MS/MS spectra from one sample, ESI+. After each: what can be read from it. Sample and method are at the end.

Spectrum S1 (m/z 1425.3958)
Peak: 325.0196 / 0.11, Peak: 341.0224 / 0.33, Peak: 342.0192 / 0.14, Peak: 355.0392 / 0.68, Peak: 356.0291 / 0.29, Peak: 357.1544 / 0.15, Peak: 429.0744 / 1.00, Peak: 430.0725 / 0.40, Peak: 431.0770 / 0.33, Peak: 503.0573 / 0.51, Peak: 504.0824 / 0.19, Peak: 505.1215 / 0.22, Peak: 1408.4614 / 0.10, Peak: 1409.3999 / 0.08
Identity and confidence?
Reads as siloxane background ion. This scan alone may not settle the call. Estimated probability 0.93. Retention time: 26.6 min.

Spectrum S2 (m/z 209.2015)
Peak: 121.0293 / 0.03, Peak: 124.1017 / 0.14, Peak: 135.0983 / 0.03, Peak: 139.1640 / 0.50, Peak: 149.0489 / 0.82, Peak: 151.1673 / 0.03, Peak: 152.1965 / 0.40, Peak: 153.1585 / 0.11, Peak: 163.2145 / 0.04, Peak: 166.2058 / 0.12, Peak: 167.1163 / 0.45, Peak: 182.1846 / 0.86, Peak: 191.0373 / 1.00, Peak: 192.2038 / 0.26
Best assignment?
Tentative composition C13H25N2+. This scan alone may not settle the call. Some main peaks are unassigned, so the spectrum may be mixed. Retention time: 26.7 min.

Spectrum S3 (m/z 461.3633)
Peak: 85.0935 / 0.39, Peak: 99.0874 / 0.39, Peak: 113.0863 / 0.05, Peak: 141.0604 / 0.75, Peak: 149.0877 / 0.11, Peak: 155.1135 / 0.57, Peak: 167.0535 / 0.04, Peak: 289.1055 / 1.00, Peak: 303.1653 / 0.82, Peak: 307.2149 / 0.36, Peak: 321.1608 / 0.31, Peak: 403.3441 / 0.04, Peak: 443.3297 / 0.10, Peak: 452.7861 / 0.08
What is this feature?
Tentative composition C29H49O4+. This scan alone may not settle the call. Some main peaks are unassigned, so the spectrum may be mixed. Retention time: 26.8 min.

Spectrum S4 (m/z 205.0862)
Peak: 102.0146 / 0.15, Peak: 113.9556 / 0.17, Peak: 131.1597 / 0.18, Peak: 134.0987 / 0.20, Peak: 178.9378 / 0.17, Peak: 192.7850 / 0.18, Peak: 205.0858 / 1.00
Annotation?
Composition C12H13O3+; not identified further. This scan alone may not settle the call. Retention time: 26.9 min.

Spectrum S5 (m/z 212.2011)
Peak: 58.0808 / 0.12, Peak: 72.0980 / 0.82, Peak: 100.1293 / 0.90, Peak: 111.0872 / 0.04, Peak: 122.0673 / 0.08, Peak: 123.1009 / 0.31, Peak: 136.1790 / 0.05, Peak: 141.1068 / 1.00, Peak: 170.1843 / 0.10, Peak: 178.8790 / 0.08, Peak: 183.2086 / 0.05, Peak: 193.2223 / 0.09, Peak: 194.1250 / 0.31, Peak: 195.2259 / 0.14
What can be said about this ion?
Tentative composition C13H26NO+. Some main peaks are unassigned, so the spectrum may be mixed. Retention time: 27.1 min.

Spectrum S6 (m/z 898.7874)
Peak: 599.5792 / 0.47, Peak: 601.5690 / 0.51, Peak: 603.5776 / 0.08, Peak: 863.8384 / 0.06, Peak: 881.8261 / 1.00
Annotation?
Composition C57H104NO6+; not identified further. This scan alone may not settle the call. Some main peaks are unassigned, so the spectrum may be mixed. Retention time: 27.2 min.

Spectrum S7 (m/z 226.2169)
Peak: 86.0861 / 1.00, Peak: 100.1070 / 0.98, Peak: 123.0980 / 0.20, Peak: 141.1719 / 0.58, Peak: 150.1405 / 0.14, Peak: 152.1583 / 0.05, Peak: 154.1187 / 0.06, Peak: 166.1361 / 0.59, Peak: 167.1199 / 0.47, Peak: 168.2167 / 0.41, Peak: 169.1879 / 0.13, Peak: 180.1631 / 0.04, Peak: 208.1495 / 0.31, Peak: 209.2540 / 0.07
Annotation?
Tentative composition C14H28NO+. Some main peaks are unassigned, so the spectrum may be mixed. Retention time: 27.4 min.

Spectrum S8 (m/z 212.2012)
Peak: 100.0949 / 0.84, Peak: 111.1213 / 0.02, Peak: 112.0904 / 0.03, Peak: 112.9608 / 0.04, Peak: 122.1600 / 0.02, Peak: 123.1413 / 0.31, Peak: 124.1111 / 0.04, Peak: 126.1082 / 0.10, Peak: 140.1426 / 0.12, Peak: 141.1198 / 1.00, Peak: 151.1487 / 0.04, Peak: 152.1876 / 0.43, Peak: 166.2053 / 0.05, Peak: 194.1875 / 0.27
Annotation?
Tentative composition C13H26NO+. Some main peaks are unassigned, so the spectrum may be mixed. Retention time: 27.5 min.

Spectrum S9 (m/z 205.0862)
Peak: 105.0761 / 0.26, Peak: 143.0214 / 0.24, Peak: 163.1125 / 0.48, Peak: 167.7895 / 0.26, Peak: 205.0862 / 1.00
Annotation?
Tentative composition C12H13O3+. Retention time: 27.5 min.

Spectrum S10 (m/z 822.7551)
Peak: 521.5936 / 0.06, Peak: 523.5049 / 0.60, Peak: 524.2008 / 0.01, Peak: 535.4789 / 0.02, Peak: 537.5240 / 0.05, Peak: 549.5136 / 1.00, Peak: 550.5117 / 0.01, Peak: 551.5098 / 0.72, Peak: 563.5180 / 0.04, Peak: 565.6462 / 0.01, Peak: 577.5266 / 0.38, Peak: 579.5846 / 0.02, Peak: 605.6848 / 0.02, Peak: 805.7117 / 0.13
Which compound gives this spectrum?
Composition C51H100NO6+; not identified further. This scan alone may not settle the call. Retention time: 27.6 min.

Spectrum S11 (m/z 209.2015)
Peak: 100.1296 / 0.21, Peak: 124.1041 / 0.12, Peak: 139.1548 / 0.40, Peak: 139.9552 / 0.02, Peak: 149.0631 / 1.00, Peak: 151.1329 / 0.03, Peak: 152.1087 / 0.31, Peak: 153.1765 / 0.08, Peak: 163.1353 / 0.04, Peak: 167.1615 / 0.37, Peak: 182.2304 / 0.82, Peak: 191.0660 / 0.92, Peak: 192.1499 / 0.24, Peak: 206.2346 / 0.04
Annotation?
Tentative composition C13H25N2+. This scan alone may not settle the call. Some main peaks are unassigned, so the spectrum may be mixed. Retention time: 27.7 min.

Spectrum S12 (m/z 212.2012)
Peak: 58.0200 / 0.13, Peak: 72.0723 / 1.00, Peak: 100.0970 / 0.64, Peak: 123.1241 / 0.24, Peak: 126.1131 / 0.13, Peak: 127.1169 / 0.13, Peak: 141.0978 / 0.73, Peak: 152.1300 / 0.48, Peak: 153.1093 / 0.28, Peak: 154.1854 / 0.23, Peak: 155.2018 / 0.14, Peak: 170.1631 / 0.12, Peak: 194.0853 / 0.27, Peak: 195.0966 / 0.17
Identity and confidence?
Tentative composition C13H26NO+. Some main peaks are unassigned, so the spectrum may be mixed. Retention time: 27.8 min.

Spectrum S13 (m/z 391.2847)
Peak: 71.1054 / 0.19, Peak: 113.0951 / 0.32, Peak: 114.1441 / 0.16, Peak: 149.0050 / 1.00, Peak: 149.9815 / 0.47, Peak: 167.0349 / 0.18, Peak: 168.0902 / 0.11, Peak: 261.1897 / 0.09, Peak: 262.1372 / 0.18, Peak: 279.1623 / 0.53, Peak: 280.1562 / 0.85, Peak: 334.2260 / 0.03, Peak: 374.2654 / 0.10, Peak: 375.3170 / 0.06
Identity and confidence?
Tentative composition C24H39O4+. Some main peaks are unassigned, so the spectrum may be mixed. Retention time: 28.0 min.

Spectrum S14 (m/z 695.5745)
Peak: 95.0856 / 0.01, Peak: 109.1014 / 0.02, Peak: 135.1174 / 0.02, Peak: 147.1175 / 0.03, Peak: 149.1329 / 0.02, Peak: 161.1330 / 0.04, Peak: 175.1488 / 0.02, Peak: 215.1802 / 0.01, Peak: 243.2118 / 0.01, Peak: 327.2307 / 1.00 C20H32NaO2+, Peak: 328.2342 / 0.13, Peak: 369.3530 / 0.09 C27H45+, Peak: 370.3572 / 0.02, Peak: 695.5765 / 0.74 C47H76NaO2+ precursor
Which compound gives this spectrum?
Likely the lipid CE 20:4 (C47H76O2, [M+Na]+). Estimated probability 0.80. Retention time: 28.0 min.

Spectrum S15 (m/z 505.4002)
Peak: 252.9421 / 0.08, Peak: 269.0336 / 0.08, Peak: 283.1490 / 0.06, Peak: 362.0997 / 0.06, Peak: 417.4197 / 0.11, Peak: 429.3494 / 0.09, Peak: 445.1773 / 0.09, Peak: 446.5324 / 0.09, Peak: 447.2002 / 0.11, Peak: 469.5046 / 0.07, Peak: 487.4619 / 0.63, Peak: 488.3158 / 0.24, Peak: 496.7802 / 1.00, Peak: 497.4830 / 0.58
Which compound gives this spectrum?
Composition C30H53N2O4+; not identified further. This scan alone may not settle the call. Some main peaks are unassigned, so the spectrum may be mixed. Retention time: 28.1 min.

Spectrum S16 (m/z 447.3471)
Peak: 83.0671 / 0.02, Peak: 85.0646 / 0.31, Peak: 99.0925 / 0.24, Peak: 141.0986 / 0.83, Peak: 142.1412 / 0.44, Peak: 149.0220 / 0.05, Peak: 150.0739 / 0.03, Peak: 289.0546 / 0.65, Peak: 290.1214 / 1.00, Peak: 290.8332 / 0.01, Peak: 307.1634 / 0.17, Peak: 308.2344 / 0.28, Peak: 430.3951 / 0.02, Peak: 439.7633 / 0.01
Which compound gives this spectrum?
Tentative composition C28H47O4+. This scan alone may not settle the call. Some main peaks are unassigned, so the spectrum may be mixed. Retention time: 28.1 min.

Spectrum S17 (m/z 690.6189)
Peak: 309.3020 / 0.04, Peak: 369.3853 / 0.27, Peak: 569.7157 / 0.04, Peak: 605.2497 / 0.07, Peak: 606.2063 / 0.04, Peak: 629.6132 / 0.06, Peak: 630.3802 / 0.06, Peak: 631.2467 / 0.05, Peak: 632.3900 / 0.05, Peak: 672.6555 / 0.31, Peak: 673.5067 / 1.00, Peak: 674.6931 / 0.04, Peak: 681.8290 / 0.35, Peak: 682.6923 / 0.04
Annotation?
Tentative composition C47H80NO2+. This scan alone may not settle the call. Some main peaks are unassigned, so the spectrum may be mixed. Retention time: 28.2 min.

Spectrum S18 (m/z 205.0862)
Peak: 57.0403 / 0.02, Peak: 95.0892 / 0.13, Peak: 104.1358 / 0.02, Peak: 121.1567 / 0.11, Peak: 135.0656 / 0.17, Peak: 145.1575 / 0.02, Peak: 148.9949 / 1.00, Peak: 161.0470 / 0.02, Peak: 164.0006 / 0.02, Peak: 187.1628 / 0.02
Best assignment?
Composition C12H13O3+; not identified further. This scan alone may not settle the call. Some main peaks are unassigned, so the spectrum may be mixed. Retention time: 28.3 min.

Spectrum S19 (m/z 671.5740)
Peak: 95.0855 / 0.02, Peak: 109.1015 / 0.02, Peak: 135.1173 / 0.03, Peak: 147.1173 / 0.04 C11H15+, Peak: 149.1329 / 0.02, Peak: 161.1329 / 0.05 C12H17+, Peak: 175.1486 / 0.02, Peak: 189.1643 / 0.01, Peak: 215.1798 / 0.01, Peak: 243.2116 / 0.02, Peak: 303.2302 / 1.00 C18H32NaO2+, Peak: 304.2340 / 0.03, Peak: 369.3526 / 0.16 C27H45+, Peak: 671.5753 / 0.94 C45H76NaO2+ precursor
Which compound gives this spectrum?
Tentatively the lipid CE 18:2 (C45H76O2, [M+Na]+). Estimated probability 0.58. Retention time: 28.3 min.

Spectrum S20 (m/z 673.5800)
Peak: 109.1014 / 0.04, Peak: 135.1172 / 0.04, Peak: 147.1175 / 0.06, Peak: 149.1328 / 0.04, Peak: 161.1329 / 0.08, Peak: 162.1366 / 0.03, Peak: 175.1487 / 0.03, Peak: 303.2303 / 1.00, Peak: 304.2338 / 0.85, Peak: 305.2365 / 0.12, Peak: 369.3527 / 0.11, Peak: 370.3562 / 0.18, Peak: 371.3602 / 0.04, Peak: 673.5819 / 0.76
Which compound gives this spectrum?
Likely the lipid CE 18:2 (C45H76O2, [M+Na]+). What was isolated is the M+2 isotope of that ion. Estimated probability 0.78. Retention time: 28.4 min.

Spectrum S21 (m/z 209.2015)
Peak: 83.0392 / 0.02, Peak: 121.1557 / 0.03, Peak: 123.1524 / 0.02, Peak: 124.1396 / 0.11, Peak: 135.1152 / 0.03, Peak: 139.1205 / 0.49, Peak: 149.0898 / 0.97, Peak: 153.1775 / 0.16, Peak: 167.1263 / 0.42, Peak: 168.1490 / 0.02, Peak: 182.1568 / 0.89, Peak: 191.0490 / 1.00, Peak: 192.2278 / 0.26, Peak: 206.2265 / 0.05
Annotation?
Composition C13H25N2+; not identified further. This scan alone may not settle the call. Some main peaks are unassigned, so the spectrum may be mixed. Retention time: 28.4 min.

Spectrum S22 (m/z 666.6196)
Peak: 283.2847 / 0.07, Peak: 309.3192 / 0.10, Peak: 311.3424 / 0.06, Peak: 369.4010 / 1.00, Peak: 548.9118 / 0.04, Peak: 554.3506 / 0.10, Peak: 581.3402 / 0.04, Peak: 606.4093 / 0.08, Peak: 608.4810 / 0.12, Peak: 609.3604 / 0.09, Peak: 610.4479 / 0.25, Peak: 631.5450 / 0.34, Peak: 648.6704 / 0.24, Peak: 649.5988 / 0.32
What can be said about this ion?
Composition C45H80NO2+; not identified further. This scan alone may not settle the call. Some main peaks are unassigned, so the spectrum may be mixed. Retention time: 28.5 min.

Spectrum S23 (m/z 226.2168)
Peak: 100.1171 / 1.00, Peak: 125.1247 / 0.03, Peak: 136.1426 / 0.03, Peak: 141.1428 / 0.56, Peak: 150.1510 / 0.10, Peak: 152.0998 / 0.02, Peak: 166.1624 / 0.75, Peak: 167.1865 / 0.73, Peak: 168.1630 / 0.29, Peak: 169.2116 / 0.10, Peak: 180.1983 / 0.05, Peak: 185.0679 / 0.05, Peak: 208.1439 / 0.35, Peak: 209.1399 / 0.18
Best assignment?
Tentative composition C14H28NO+. This scan alone may not settle the call. Some main peaks are unassigned, so the spectrum may be mixed. Retention time: 28.5 min.

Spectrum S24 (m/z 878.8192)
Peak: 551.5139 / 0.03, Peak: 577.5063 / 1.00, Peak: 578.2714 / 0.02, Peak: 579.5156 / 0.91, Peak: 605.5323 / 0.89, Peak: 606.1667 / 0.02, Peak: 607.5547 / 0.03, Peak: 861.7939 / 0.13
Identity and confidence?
Tentative composition C55H108NO6+. Retention time: 28.6 min.

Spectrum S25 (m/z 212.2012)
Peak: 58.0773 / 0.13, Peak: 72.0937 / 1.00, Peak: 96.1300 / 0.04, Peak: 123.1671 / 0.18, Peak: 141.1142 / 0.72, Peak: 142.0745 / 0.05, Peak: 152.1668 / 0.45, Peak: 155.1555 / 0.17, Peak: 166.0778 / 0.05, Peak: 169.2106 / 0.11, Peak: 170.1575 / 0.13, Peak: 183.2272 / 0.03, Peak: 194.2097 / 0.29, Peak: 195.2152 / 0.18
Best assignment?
Tentative composition C13H26NO+. Estimated probability 0.86. Retention time: 28.7 min.
Candidates for C13H25NO [M+H]+, with the chance of each: N-Ethyl-4-menthane-3-carboxamide, CCNC(=O)C1CC(C)CCC1C(C)C: 0.22; 1-piperidin-1-yloctan-1-one, CCCCCCCC(=O)N1CCCCC1: 0.04; other: 0.74

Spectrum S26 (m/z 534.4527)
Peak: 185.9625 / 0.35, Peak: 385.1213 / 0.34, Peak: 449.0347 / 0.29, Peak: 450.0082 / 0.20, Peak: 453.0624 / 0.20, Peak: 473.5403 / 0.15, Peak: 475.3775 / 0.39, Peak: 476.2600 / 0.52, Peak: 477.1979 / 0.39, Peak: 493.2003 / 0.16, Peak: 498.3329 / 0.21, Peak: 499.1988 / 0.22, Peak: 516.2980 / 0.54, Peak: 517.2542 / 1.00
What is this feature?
Tentative composition C33H60NO4+. This scan alone may not settle the call. Retention time: 28.8 min.

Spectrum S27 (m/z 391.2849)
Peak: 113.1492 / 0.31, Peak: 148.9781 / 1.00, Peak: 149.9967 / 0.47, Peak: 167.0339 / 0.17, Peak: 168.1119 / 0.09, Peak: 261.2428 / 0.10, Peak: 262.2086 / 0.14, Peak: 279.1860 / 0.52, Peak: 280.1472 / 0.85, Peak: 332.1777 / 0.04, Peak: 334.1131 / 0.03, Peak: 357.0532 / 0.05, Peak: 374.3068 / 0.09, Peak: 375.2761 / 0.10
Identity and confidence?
Tentative composition C24H39O4+. Some main peaks are unassigned, so the spectrum may be mixed. Retention time: 28.8 min.

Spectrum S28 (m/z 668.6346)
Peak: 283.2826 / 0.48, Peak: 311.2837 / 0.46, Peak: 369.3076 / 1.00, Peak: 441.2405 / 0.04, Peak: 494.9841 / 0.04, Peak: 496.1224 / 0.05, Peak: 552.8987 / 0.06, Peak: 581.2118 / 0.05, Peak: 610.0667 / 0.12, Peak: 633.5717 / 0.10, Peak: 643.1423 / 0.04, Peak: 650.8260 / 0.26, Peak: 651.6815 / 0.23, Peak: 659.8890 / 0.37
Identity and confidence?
Tentative composition C45H82NO2+. This scan alone may not settle the call. Some main peaks are unassigned, so the spectrum may be mixed. Retention time: 29.0 min.

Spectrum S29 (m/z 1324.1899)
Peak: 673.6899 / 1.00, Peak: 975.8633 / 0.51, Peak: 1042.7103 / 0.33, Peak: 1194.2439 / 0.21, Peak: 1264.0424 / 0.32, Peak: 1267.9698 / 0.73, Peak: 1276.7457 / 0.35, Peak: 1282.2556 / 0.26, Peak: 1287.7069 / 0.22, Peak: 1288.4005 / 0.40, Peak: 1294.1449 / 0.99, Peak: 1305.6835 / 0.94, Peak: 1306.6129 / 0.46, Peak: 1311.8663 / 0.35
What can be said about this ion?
Tentative composition C90H156NaO4+. This ion alone may not settle the call. Retention time: 29.0 min.

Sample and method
Instrument: LTQ Velos ETD
Method: LC-MS/MS lipidomics, positive mode
Run type: pooled QC
Dataset: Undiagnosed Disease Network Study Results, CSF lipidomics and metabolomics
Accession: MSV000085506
